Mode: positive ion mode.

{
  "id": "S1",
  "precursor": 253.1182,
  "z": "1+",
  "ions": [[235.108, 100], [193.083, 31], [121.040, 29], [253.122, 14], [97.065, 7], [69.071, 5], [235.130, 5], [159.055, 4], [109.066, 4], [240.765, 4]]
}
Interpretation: Best ion formula, uncertain: C12H17N2O4+. RT 60 s.
Chance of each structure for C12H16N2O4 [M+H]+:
  6-[(2-oxo-1H-pyridine-3-carbonyl)amino]hexanoic acid, O=C(O)CCCCCNC(=O)c1ccc[nH]c1=O (0.10)
  something else (0.90)
Peaks:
  m/z 69.071 C5H9+
  m/z 97.065 C6H9O+
  m/z 121.040 C6H5N2O+
  m/z 159.055 C9H7N2O+
  m/z 235.108 C12H15N2O3+
  m/z 253.122 precursor

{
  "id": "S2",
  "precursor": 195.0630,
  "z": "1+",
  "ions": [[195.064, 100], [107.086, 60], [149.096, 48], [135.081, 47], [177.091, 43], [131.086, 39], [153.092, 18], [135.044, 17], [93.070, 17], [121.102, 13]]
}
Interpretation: Fragments with one fitting formula: 93.070 C7H9+. RT 62 s.

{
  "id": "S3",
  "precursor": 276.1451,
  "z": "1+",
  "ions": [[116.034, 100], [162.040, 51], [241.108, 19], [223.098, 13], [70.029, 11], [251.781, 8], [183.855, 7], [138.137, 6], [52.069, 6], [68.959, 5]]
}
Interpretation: C12H22NO6+; most likely C12H21NO6 as [M+H]+. No structure assigned. Class: Carboxylic acids and derivatives. RT 72 s.
Peaks:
  m/z 70.029 C3H4NO+
  m/z 116.034 C4H6NO3+
  m/z 162.040 C5H8NO5+
  m/z 223.098 C12H15O4+
  m/z 241.108 C12H17O5+

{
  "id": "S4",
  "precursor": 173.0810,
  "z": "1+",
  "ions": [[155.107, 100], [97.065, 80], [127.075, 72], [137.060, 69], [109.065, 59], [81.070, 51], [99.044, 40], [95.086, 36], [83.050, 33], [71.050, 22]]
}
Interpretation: Ion formula C8H13O4+; adduct and structure open. RT 80 s.
Peaks:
  m/z 71.050 C4H7O+
  m/z 81.070 C6H9+
  m/z 83.050 C5H7O+
  m/z 95.086 C7H11+
  m/z 97.065 C6H9O+
  m/z 99.044 C5H7O2+
  m/z 109.065 C7H9O+
  m/z 127.075 C7H11O2+
  m/z 137.060 C8H9O2+

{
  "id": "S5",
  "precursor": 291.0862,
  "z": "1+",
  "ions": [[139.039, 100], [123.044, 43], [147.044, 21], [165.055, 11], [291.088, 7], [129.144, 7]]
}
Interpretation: [M+H]+ of C15H14O6, probably epicatechin, Oc1cc(O)c2c(c1)OC(c1ccc(O)c(O)c1)C(O)C2. Class: Flavonoids. RT 81 s.
Chance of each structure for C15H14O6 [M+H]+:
  epicatechin, Oc1cc(O)c2c(c1)OC(c1ccc(O)c(O)c1)C(O)C2 (0.83)
  something else (0.17)
Peaks:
  m/z 123.044 C7H7O2+
  m/z 139.039 C7H7O3+
  m/z 147.044 C9H7O2+
  m/z 165.055 C9H9O3+
  m/z 291.088 precursor

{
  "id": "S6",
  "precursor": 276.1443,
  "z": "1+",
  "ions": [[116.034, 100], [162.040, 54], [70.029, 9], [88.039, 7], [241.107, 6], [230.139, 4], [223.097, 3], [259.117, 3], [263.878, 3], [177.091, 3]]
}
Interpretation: C12H22NO6+; most likely C12H21NO6 as [M+H]+. No structure assigned. Class: Carboxylic acids and derivatives. RT 88 s.
Peaks:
  m/z 70.029 C3H4NO+
  m/z 88.039 C3H6NO2+
  m/z 116.034 C4H6NO3+
  m/z 162.040 C5H8NO5+
  m/z 230.139 C11H20NO4+
  m/z 241.107 C12H17O5+

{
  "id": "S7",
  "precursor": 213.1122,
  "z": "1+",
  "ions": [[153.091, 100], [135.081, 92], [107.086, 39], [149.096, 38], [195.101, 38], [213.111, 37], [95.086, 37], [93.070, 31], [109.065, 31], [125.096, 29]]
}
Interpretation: Ion formula C11H17O4+; adduct and structure open. A better scan would help confirm this. RT 88 s.
Peaks:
  m/z 93.070 C7H9+
  m/z 95.086 C7H11+
  m/z 107.086 C8H11+
  m/z 109.065 C7H9O+
  m/z 125.096 C8H13O+
  m/z 135.081 C9H11O+
  m/z 149.096 C10H13O+
  m/z 153.091 C9H13O2+
  m/z 195.101 C11H15O3+
  m/z 213.111 precursor

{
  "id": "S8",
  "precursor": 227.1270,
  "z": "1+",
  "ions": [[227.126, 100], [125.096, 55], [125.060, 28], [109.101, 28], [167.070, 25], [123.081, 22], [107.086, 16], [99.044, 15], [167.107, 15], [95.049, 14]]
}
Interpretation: Neutral losses: C2H4O2 to 167.107. Fragments with one fitting formula: 125.096 C8H13O+, 125.060 C7H9O2+, 109.101 C8H13+, 107.086 C8H11+, 99.044 C5H7O2+, 95.049 C6H7O+. RT 99 s.

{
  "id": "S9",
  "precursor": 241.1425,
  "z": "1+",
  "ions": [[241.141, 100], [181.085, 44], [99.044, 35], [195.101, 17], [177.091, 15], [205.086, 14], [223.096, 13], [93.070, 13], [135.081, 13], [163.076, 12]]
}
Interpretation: Neutral losses: C2H6O to 195.101. Fragments with one fitting formula: 135.081 C9H11O+, 99.044 C5H7O2+, 93.070 C7H9+. RT 104 s.

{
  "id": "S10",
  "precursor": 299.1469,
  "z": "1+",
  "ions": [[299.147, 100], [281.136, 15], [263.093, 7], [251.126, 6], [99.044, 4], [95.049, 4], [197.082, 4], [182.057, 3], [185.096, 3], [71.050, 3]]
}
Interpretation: C13H24NaO6+; most likely C13H24O6 as [M+Na]+. No structure assigned. A better scan would help confirm this. RT 106 s.
Peaks:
  m/z 71.050 C4H7O+
  m/z 95.049 C6H7O+
  m/z 99.044 C5H7O2+
  m/z 251.126 C12H20NaO4+
  m/z 281.136 C13H22NaO5+
  m/z 299.147 precursor

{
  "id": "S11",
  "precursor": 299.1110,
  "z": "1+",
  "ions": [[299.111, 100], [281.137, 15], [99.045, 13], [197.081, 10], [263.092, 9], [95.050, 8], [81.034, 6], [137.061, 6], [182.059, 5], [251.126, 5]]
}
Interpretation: Fragments with one fitting formula: 99.045 C5H7O2+, 95.050 C6H7O+, 81.034 C5H5O+. RT 110 s.

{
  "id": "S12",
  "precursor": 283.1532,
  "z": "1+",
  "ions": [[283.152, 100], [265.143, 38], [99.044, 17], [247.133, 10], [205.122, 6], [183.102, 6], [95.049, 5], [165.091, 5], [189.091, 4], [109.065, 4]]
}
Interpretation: Neutral losses: H2O to 265.143, 2 H2O to 247.133. Fragments with one fitting formula: 165.091 C10H13O2+, 109.065 C7H9O+, 99.044 C5H7O2+, 95.049 C6H7O+. RT 131 s.

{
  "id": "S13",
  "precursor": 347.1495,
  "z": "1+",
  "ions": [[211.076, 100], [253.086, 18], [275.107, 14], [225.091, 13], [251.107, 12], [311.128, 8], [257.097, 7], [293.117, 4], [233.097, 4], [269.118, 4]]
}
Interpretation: [M+H]+ of C19H22O6; a weak lead is Oc1ccc2cc1-c1cc(ccc1O)CC(O)C(O)CC(O)C(O)C2 or something close to it. RT 133 s.
Chance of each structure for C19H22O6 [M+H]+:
  Oc1ccc2cc1-c1cc(ccc1O)CC(O)C(O)CC(O)C(O)C2 (0.35)
  Oc1ccc2cc1-c1cc(ccc1O)CC(O)C(O)C(O)CC(O)C2 (0.11)
  something else (0.54)
Peaks:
  m/z 211.076 C14H11O2+
  m/z 225.091 C15H13O2+
  m/z 233.097 C17H13O+
  m/z 251.107 C17H15O2+
  m/z 253.086 C16H13O3+
  m/z 257.097 C19H13O+
  m/z 269.118 C17H17O3+
  m/z 275.107 C19H15O2+
  m/z 293.117 C19H17O3+
  m/z 311.128 C19H19O4+

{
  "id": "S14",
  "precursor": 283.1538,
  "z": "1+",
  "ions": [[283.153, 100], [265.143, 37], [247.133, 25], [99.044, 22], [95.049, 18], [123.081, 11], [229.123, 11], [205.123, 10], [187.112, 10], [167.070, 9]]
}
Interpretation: Neutral losses: H2O to 265.143, 2 H2O to 247.133, 3 H2O to 229.123. Fragments with one fitting formula: 99.044 C5H7O2+, 95.049 C6H7O+. RT 146 s.

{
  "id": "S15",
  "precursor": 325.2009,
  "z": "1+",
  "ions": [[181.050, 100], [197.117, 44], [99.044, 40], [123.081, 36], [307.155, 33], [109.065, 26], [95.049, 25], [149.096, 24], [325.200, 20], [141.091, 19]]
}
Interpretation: Best ion formula, uncertain: C18H29O5+. This spectrum alone may not be enough to confirm it. RT 148 s.
Peaks:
  m/z 95.049 C6H7O+
  m/z 99.044 C5H7O2+
  m/z 109.065 C7H9O+
  m/z 141.091 C8H13O2+
  m/z 149.096 C10H13O+
  m/z 181.050 C9H9O4+
  m/z 197.117 C11H17O3+
  m/z 325.200 precursor

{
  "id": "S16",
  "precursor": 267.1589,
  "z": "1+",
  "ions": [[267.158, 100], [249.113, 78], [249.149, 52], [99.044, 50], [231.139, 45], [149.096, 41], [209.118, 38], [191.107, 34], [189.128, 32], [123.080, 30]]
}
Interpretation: Neutral losses: H2O to 249.149, 2 H2O to 231.139. Fragments with one fitting formula: 149.096 C10H13O+, 99.044 C5H7O2+. RT 159 s.

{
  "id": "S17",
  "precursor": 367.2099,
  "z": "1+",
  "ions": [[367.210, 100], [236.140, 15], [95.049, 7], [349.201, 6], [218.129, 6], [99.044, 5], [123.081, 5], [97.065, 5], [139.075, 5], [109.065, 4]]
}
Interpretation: Best ion formula, uncertain: C18H32NaO6+. A better scan would help confirm this. RT 161 s.
Peaks:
  m/z 95.049 C6H7O+
  m/z 97.065 C6H9O+
  m/z 99.044 C5H7O2+
  m/z 109.065 C7H9O+
  m/z 139.075 C8H11O2+
  m/z 367.210 precursor

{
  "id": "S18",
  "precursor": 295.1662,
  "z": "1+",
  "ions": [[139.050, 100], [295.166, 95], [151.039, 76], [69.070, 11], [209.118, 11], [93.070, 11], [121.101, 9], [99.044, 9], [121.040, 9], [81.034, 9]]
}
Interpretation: C15H23N2O4+; most likely C15H22N2O4 as [M+H]+. No structure assigned. RT 167 s.
Peaks:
  m/z 69.070 C5H9+
  m/z 81.034 C5H5O+
  m/z 93.070 C7H9+
  m/z 99.044 C5H7O2+
  m/z 121.040 C6H5N2O+
  m/z 121.101 C9H13+
  m/z 139.050 C6H7N2O2+
  m/z 151.039 C8H7O3+
  m/z 209.118 C12H17O3+
  m/z 295.166 precursor

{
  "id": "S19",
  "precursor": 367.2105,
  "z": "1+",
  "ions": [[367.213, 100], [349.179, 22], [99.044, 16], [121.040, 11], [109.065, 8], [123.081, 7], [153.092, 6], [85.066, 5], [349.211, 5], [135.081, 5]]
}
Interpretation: Best ion formula, uncertain: C20H31O6+. A better scan would help confirm this. RT 178 s.
Peaks:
  m/z 85.066 C5H9O+
  m/z 99.044 C5H7O2+
  m/z 109.065 C7H9O+
  m/z 135.081 C9H11O+
  m/z 367.213 precursor

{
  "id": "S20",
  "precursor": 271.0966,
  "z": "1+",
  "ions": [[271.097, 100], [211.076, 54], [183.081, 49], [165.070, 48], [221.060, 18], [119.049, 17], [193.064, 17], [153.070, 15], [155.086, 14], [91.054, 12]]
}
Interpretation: [M+H]+ of C16H14O4; a weak lead is COc1cc(C=Cc2ccc(O)c(C=O)c2)ccc1O or something close to it. Class: Stilbenes. RT 182 s.
Chance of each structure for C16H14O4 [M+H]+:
  COc1cc(C=Cc2ccc(O)c(C=O)c2)ccc1O (0.12)
  COc1cc(C=Cc2ccc(O)cc2)cc(C=O)c1O (in silico) (0.05)
  something else (0.83)
Peaks:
  m/z 91.054 C7H7+
  m/z 119.049 C8H7O+
  m/z 153.070 C12H9+
  m/z 155.086 C12H11+
  m/z 165.070 C13H9+
  m/z 183.081 C13H11O+
  m/z 193.064 C14H9O+
  m/z 211.076 C14H11O2+
  m/z 221.060 C15H9O2+
  m/z 271.097 precursor

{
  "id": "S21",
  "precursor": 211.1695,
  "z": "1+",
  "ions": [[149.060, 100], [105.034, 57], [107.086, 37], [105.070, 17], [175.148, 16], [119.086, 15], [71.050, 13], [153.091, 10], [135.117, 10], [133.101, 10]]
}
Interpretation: C13H23O2+; most likely C13H22O2 as [M+H]+. No structure assigned. RT 188 s.

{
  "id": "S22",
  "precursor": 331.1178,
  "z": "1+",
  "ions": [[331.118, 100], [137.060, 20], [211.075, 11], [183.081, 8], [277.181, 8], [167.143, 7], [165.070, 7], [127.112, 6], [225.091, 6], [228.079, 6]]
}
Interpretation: Best ion formula, uncertain: C18H19O6+. A better scan would help confirm this. RT 190 s.
Peaks:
  m/z 137.060 C8H9O2+
  m/z 165.070 C13H9+
  m/z 183.081 C13H11O+
  m/z 211.075 C14H11O2+
  m/z 225.091 C15H13O2+
  m/z 228.079 C14H12O3+•
  m/z 331.118 precursor

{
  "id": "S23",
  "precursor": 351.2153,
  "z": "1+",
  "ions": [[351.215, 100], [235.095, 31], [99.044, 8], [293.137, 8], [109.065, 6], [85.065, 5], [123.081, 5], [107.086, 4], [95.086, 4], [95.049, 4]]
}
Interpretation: Best ion formula, uncertain: C18H32NaO5+. RT 193 s.
Peaks:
  m/z 85.065 C5H9O+
  m/z 95.049 C6H7O+
  m/z 95.086 C7H11+
  m/z 99.044 C5H7O2+
  m/z 107.086 C8H11+
  m/z 109.065 C7H9O+
  m/z 235.095 C11H16NaO4+
  m/z 293.137 C14H22NaO5+
  m/z 351.215 precursor

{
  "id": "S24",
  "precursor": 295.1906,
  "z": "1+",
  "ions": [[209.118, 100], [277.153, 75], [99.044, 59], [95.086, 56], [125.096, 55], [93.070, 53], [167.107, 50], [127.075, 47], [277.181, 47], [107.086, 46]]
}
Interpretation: C17H27O4+; most likely C17H26O4 as [M+H]+. No structure assigned. RT 195 s.
Peaks:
  m/z 93.070 C7H9+
  m/z 95.086 C7H11+
  m/z 99.044 C5H7O2+
  m/z 107.086 C8H11+
  m/z 125.096 C8H13O+
  m/z 127.075 C7H11O2+
  m/z 167.107 C10H15O2+
  m/z 209.118 C12H17O3+

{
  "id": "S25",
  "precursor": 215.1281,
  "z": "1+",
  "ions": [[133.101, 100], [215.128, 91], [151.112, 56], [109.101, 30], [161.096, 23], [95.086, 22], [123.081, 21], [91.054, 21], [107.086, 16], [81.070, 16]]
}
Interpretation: Tentatively the lipid FA 11:2;O2 (C11H18O4, [M+H]+). RT 195 s.
Peaks:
  m/z 81.070 C6H9+
  m/z 91.054 C7H7+
  m/z 95.086 C7H11+
  m/z 107.086 C8H11+
  m/z 109.101 C8H13+
  m/z 133.101 C10H13+
  m/z 151.112 C10H15O+
  m/z 161.096 C11H13O+
  m/z 215.128 precursor

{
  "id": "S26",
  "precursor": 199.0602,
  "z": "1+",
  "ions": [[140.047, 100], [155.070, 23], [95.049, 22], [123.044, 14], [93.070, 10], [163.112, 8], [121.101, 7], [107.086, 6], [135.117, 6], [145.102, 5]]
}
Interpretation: C9H11O5+; most likely C9H10O5 as [M+H]+. No structure assigned. A better scan would help confirm this. RT 196 s.
Chance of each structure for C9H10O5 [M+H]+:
  Syringic acid, COc1cc(C(=O)O)cc(OC)c1O (0.30)
  3-Hydroxy-4,5-dimethoxybenzoic acid, COc1cc(C(=O)O)cc(O)c1OC (0.15)
  something else (0.55)
Peaks:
  m/z 93.070 C7H9+
  m/z 95.049 C6H7O+
  m/z 123.044 C7H7O2+
  m/z 140.047 C7H8O3+•
  m/z 155.070 C8H11O3+

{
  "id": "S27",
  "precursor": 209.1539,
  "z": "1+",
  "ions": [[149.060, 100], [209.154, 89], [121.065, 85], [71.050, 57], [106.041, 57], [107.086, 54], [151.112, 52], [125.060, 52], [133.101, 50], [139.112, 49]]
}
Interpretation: C13H21O2+; most likely C13H20O2 as [M+H]+. No structure assigned. RT 205 s.
Peaks:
  m/z 71.050 C4H7O+
  m/z 106.041 C7H6O+•
  m/z 107.086 C8H11+
  m/z 121.065 C8H9O+
  m/z 125.060 C7H9O2+
  m/z 133.101 C10H13+
  m/z 139.112 C9H15O+
  m/z 151.112 C10H15O+
  m/z 209.154 precursor

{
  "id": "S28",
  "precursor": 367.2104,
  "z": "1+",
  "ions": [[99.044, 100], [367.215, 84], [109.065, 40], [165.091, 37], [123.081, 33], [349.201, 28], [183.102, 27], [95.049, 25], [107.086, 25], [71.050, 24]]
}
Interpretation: Fragments with one fitting formula: 165.091 C10H13O2+, 109.065 C7H9O+, 107.086 C8H11+, 99.044 C5H7O2+, 95.049 C6H7O+, 71.050 C4H7O+. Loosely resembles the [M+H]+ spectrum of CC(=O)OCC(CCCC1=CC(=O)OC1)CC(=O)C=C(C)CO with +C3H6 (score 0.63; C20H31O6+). RT 209 s.

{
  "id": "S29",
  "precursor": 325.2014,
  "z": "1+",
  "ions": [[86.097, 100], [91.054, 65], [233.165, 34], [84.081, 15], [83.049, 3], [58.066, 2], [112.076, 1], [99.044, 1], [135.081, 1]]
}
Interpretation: Fragments with one fitting formula: 91.054 C7H7+, 86.097 C5H12N+, 84.081 C5H10N+. Possible markers: 91.054 (benzyl or tropylium), 86.097 (leucine or isoleucine immonium). RT 213 s.

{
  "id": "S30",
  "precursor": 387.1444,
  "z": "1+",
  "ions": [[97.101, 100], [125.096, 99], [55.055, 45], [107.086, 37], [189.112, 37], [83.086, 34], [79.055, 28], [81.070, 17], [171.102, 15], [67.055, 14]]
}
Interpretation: Best ion formula, uncertain: C21H23O7+. A better scan would help confirm this. RT 228 s.
Peaks:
  m/z 55.055 C4H7+
  m/z 67.055 C5H7+
  m/z 79.055 C6H7+
  m/z 81.070 C6H9+
  m/z 83.086 C6H11+
  m/z 97.101 C7H13+
  m/z 107.086 C8H11+
  m/z 125.096 C8H13O+
  m/z 171.102 C9H15O3+
  m/z 189.112 C9H17O4+

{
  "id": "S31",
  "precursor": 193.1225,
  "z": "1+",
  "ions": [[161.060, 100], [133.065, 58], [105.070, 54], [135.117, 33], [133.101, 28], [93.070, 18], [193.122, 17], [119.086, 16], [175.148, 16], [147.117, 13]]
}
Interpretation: Ion formula C12H17O2+; adduct and structure open. May be an in-source fragment. RT 240 s.
Peaks:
  m/z 93.070 C7H9+
  m/z 105.070 C8H9+
  m/z 119.086 C9H11+
  m/z 133.065 C9H9O+
  m/z 133.101 C10H13+
  m/z 135.117 C10H15+
  m/z 147.117 C11H15+
  m/z 193.122 precursor

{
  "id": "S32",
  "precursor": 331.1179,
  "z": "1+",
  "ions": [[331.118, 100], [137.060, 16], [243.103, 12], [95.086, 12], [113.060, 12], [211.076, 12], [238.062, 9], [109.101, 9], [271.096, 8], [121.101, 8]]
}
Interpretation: Best ion formula, uncertain: C18H19O6+. RT 252 s.
Chance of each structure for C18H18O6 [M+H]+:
  COc1ccc(CC(=O)C(=O)c2ccc(OC)c(OC)c2)c(O)c1 (0.06)
  COc1ccc(CC2COc3c(C)c(O)cc(O)c3C2=O)c(O)c1 (0.05)
  something else (0.89)
Peaks:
  m/z 95.086 C7H11+
  m/z 109.101 C8H13+
  m/z 113.060 C6H9O2+
  m/z 121.101 C9H13+
  m/z 137.060 C8H9O2+
  m/z 211.076 C14H11O2+
  m/z 238.062 C15H10O3+•
  m/z 271.096 C16H15O4+
  m/z 331.118 precursor

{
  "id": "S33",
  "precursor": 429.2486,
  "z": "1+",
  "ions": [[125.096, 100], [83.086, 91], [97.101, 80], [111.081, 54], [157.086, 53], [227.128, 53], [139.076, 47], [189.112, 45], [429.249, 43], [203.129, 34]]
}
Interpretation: Best ion formula, uncertain: C22H37O8+. RT 268 s.
Peaks:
  m/z 83.086 C6H11+
  m/z 97.101 C7H13+
  m/z 111.081 C7H11O+
  m/z 125.096 C8H13O+
  m/z 139.076 C8H11O2+
  m/z 157.086 C8H13O3+
  m/z 189.112 C9H17O4+
  m/z 203.129 C10H19O4+
  m/z 227.128 C12H19O4+
  m/z 429.249 precursor

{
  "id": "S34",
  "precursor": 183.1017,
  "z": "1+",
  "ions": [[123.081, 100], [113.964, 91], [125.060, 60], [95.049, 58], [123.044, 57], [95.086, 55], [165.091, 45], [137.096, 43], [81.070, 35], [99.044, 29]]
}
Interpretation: C10H15O3+; most likely C10H14O3 as [M+H]+. No structure assigned. RT 306 s.
Peaks:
  m/z 81.070 C6H9+
  m/z 95.049 C6H7O+
  m/z 95.086 C7H11+
  m/z 99.044 C5H7O2+
  m/z 123.044 C7H7O2+
  m/z 125.060 C7H9O2+
  m/z 137.096 C9H13O+
  m/z 165.091 C10H13O2+

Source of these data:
Sample origin: Homo sapiens
Acquired on: Q Exactive
Material: skin swab
Study: Pharm vs Control Skin study
